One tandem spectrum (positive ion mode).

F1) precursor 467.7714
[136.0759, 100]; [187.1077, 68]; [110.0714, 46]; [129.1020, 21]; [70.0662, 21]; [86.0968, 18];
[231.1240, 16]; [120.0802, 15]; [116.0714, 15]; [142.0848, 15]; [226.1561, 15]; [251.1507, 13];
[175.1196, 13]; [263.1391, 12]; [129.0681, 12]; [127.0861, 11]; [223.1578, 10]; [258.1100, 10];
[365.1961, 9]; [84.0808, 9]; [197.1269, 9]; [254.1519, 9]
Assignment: Low-mass fragments fit 136.0759 C8H10NO+, 120.0802 C8H10N+, 116.0714 C5H10NO2+, 86.0968 C5H12N+, 84.0808 C5H10N+. Commonly read as 136.0759 (tyrosine immonium), 120.0802 (phenylalanine immonium), 86.0968 (leucine or isoleucine immonium), though other structures fit. tR 4.0 min.

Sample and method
Source given for the study: food fermentation metagenome
Instrument: maXis
Study design: Untargeted metabolomics of a wide range of commercial cheeses from the Global FoodOmics project, extracted with ethanol. The design compares cheese types and styles, with blanks and standards as controls.
Preparation in this study: Standard ethanol extraction; C18 reversed-phase UHPLC on a Bruker maXis Impact, positive polarity LC-MS/MS.
Extract: ethanol
Method: C18 RP-UHPLC, positive, maXis Impact
Material: pecorino cheese
Food category: Cheese_sheep_hard
Data set: GFOP - Food - Plate7 cheese
Keywords: Global FoodOmics Food cheese untargeted
Accession: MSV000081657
